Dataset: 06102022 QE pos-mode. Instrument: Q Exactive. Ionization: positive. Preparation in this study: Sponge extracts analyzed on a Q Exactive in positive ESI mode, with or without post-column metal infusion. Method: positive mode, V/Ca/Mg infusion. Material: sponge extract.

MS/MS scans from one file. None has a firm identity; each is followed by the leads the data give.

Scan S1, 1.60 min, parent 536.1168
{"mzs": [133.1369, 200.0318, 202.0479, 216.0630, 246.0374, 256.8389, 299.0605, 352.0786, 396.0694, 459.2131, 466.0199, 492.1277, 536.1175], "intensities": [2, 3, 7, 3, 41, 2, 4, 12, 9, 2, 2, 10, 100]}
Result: Neutral losses: CO2 to 492.1277. Tentative formulas, best first: C20H27NO14P+, score 0.27; C25H23NNaO11+, score 0.16. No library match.

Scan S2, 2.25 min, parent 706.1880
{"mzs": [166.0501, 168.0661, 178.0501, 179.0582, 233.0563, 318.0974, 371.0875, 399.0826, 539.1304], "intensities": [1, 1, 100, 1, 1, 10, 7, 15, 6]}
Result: Ion formula probably C34H32N3O14+.
Peak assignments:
539.1304 C26H23N2O11+
399.0826 C19H15N2O8+
371.0875 C18H15N2O7+
318.0974 C16H16NO6+
178.0501 C9H8NO3+

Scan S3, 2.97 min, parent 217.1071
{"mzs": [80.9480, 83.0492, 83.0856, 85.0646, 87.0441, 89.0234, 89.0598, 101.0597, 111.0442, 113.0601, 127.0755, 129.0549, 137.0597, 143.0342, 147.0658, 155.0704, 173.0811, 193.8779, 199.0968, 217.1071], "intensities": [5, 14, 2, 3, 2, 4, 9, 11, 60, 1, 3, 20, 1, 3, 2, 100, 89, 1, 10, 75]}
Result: [M+H]+ of C10H16O5; best candidate, uncertain: Lactone G (AA-DEG), O=C1CCCCC(=O)OCCOCCO1.
Peak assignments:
217.1071 precursor
199.0968 C10H15O4+ (H2O lost)
173.0811 C8H13O4+ (C2H4O lost)
155.0704 C8H11O3+ (C2H6O2 lost)
129.0549 C6H9O3+ (C4H8O2 lost)
111.0442 C6H7O2+
101.0597 C5H9O2+
89.0598 C4H9O2+
83.0492 C5H7O+
Candidates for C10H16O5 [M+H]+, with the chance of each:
Lactone G (AA-DEG), O=C1CCCCC(=O)OCCOCCO1, p=0.62
other, p=0.38
